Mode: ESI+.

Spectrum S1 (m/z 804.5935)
Very strong [>70%]: [420.3099 [C25H42NO4+]]
Strong [30-70%]: [786.7145]
Medium [10-30%]: [276.2094; 385.3916; 521.0654; 624.9792; 761.3824; 785.7292]
Weak [<10%]: [184.1366; 626.8220]
Result: The ion is C47H83NO7P+. This scan alone may not settle the call. Confidence 0.98. Retention time: 59.1 min.

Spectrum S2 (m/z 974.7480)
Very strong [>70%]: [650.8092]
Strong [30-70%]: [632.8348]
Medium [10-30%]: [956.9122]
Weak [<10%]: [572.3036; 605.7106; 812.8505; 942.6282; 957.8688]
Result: The ion is C54H104NO13+. This scan alone may not settle the call. Some main peaks are unassigned, so the spectrum may be mixed. Retention time: 59.2 min.

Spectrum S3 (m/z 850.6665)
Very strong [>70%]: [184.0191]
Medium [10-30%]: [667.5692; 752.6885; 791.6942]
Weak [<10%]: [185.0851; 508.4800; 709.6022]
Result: Best ion formula, uncertain: C50H93NO7P+. This scan alone may not settle the call. Retention time: 59.2 min.

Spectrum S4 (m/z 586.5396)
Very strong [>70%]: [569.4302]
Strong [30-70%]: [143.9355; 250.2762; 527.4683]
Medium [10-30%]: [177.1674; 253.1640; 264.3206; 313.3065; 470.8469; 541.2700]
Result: Best ion formula, uncertain: C35H72NO5+. This scan alone may not settle the call. Retention time: 59.3 min.

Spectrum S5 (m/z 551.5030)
Very strong [>70%]: [551.5027 [precursor]]
Strong [30-70%]: [95.0856 [C7H11+]; 109.1012 [C8H13+]]
Medium [10-30%]: [97.1013 [C7H13+]; 123.1168 [C9H15+]; 239.2366 [C16H31O+]]
Weak [<10%]: [111.1169 [C8H15+]; 137.1324 [C10H17+]; 151.1479 [C11H19+]; 221.2260 [C16H29+]]
Result: The ion is C35H67O4+. Class: Glycerolipids. Confidence 1.00. Retention time: 59.3 min.

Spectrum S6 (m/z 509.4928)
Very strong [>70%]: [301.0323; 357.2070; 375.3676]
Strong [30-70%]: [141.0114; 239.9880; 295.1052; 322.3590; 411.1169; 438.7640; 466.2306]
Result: Best ion formula, uncertain: C33H65O3+. This scan alone may not settle the call. Retention time: 59.4 min.

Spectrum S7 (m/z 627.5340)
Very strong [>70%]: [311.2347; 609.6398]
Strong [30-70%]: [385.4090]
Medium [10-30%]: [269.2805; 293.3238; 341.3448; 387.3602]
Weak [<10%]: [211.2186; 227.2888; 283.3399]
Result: The ion is C41H71O4+. This scan alone may not settle the call. Retention time: 59.4 min.

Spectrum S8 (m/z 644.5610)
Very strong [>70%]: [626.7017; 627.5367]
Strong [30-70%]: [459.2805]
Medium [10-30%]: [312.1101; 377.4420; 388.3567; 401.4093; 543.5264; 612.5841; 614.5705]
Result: Best ion formula, uncertain: C41H74NO4+. Some main peaks are unassigned, so the spectrum may be mixed. Retention time: 59.4 min.

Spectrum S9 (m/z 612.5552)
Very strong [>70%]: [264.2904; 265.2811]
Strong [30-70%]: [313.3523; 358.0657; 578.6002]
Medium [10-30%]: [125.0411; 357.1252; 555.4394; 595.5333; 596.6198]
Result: Best ion formula, uncertain: C37H74NO5+. Some main peaks are unassigned, so the spectrum may be mixed. Retention time: 59.6 min.

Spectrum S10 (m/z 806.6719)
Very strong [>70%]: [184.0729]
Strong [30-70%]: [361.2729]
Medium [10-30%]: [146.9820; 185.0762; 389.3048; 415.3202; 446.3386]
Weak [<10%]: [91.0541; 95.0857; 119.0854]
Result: Fragments with one fitting formula: 119.0854 C9H11+, 95.0857 C7H11+, 91.0541 C7H7+. Retention time: 59.6 min.

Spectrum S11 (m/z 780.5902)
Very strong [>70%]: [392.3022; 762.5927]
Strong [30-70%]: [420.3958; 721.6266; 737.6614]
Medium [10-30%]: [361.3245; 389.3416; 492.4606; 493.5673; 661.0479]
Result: Best ion formula, uncertain: C45H83NO7P+. This scan alone may not settle the call. Retention time: 59.7 min.

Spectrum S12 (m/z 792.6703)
Very strong [>70%]: [264.2682 [C18H34N+]]
Medium [10-30%]: [252.2683 [C17H34N+]; 282.2788 [C18H36NO+]]
Weak [<10%]: [614.6227 [C42H80NO+]]
Result: Likely the lipid HexCer 42:2;O2 (C48H91NO8, [M+H-H2O]+). Confidence 0.82. Retention time: 59.7 min.

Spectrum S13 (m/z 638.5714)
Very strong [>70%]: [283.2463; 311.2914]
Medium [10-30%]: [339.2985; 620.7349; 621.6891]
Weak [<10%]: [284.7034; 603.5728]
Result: Best ion formula, uncertain: C39H76NO5+. This scan alone may not settle the call. Retention time: 59.9 min.

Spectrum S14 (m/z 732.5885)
Very strong [>70%]: [184.0731 [C5H15NO4P+]]
Strong [30-70%]: [340.2926]
Medium [10-30%]: [339.2892 [C21H39O3+]; 341.2956; 591.5715 [C39H75O3+]]
Weak [<10%]: [308.2941 [C20H38NO+]; 367.3206 [C23H43O3+]; 368.3242; 369.3269; 393.2962]
Result: Best ion formula, uncertain: C41H83NO7P+. Confidence 0.81. Retention time: 60.0 min.

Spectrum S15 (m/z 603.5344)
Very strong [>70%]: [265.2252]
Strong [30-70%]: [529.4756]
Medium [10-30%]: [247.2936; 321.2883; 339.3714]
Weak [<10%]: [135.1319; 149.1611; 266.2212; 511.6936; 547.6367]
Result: Best ion formula, uncertain: C39H71O4+. This scan alone may not settle the call. Retention time: 60.0 min.

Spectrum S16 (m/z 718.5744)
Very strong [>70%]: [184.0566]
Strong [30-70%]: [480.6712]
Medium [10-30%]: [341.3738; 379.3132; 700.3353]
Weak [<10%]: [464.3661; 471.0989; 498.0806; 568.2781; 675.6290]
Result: Best ion formula, uncertain: C40H81NO7P+. This scan alone may not settle the call. Retention time: 60.0 min.

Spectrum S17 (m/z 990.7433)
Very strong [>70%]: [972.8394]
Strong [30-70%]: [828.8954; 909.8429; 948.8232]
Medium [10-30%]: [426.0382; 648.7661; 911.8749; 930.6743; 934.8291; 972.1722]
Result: Best ion formula, uncertain: C54H104NO14+. Another ion of the same compound would help confirm this. Some main peaks are unassigned, so the spectrum may be mixed. Retention time: 60.1 min.

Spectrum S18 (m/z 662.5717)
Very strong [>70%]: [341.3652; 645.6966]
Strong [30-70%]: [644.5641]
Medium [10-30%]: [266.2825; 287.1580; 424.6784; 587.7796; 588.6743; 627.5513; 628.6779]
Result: Best ion formula, uncertain: C41H76NO5+. Retention time: 60.1 min.

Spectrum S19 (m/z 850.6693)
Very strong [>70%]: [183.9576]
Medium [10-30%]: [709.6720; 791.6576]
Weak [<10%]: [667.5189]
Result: Best ion formula, uncertain: C50H93NO7P+. This scan alone may not settle the call. Retention time: 60.3 min.

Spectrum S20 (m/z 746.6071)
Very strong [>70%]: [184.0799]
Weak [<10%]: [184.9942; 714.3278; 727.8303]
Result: Best ion formula, uncertain: C42H85NO7P+. Another ion of the same compound would help confirm this. Retention time: 60.5 min.

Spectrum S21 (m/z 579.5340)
Very strong [>70%]: [95.0856 [C7H11+]; 266.2840]
Strong [30-70%]: [97.1012 [C7H13+]; 109.1011 [C8H13+]; 121.1010 [C9H13+]; 123.1170 [C9H15+]; 135.1167 [C10H15+]; 267.2867; 561.5813]
Medium [10-30%]: [579.5319 [precursor]]
Result: Best ion formula, uncertain: C37H71O4+. This scan alone may not settle the call. Confidence 0.76. Retention time: 60.5 min.

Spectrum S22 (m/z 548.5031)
Very strong [>70%]: [107.0492 [C7H7O+]]
Strong [30-70%]: [149.0598 [C9H9O2+]]
Medium [10-30%]: [163.1116 [C11H15O+]]
Result: Likely Irganox 1076, CCCCCCCCCCCCCCCCCCOC(=O)CCc1cc(C(C)(C)C)c(O)c(C(C)(C)C)c1 or a close isomer (C35H62O3, [M+NH4]+). Class: Fatty Acyls. Confidence 0.78. Retention time: 60.6 min.
Structure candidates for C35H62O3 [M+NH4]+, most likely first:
- Irganox 1076, CCCCCCCCCCCCCCCCCCOC(=O)CCc1cc(C(C)(C)C)c(O)c(C(C)(C)C)c1 78%
- other 22%

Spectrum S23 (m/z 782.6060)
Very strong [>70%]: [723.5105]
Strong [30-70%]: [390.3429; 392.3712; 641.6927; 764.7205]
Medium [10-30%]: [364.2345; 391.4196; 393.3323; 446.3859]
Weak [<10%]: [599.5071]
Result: Best ion formula, uncertain: C45H85NO7P+. Some main peaks are unassigned, so the spectrum may be mixed. Retention time: 60.6 min.

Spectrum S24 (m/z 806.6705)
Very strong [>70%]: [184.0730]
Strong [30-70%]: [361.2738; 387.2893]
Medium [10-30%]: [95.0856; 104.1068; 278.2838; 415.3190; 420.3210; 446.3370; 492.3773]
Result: Fragments with one fitting formula: 104.1068 C5H14NO+, 95.0856 C7H11+. Retention time: 60.6 min.

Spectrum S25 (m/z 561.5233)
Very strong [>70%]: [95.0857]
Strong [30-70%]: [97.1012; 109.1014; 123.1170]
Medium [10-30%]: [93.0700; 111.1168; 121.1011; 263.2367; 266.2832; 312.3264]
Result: Fragments with one fitting formula: 123.1170 C9H15+, 121.1011 C9H13+, 111.1168 C8H15+, 109.1014 C8H13+, 97.1012 C7H13+, 95.0857 C7H11+, 93.0700 C7H9+. Retention time: 60.6 min.

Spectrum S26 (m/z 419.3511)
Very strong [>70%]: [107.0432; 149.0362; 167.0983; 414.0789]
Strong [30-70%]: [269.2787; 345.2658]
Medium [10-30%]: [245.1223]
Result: Best ion formula, uncertain: C27H47O3+. This scan alone may not settle the call. Some main peaks are unassigned, so the spectrum may be mixed. Retention time: 60.7 min.

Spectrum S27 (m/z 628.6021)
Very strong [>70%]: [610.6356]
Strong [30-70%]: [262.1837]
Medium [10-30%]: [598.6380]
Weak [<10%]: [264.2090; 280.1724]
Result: Likely inorganic or metal-containing ion. Confidence 0.80. Retention time: 60.8 min.

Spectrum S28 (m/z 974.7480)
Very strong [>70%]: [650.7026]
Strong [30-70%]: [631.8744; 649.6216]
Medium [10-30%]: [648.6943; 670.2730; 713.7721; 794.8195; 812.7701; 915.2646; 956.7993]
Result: The ion is C54H104NO13+. This scan alone may not settle the call. Retention time: 60.8 min.

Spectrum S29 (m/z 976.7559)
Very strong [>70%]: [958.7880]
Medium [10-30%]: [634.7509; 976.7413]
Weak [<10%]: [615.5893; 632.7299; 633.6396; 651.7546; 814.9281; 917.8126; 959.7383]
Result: Best ion formula, uncertain: C54H104NO13+. The selected precursor is its M+2 isotope peak. Retention time: 61.0 min.

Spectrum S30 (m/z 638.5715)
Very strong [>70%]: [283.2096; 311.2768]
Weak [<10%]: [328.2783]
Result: The ion is C39H76NO5+. This scan alone may not settle the call. Some main peaks are unassigned, so the spectrum may be mixed. Retention time: 61.0 min.

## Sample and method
Organism or sample type: Homo sapiens
Instrument: LTQ Orbitrap Velos
This injection: method: lipidomics LC-MS/MS, positive mode, C18 column, LTQ Orbitrap Velos; treatment: pandemic H1N1 influenza virus (Cal04); extract: MPLEx chloroform/methanol, organic phase (lipids); time: 12 h; strain: Calu-3; material: cultured lung cells, lipid extract
Study: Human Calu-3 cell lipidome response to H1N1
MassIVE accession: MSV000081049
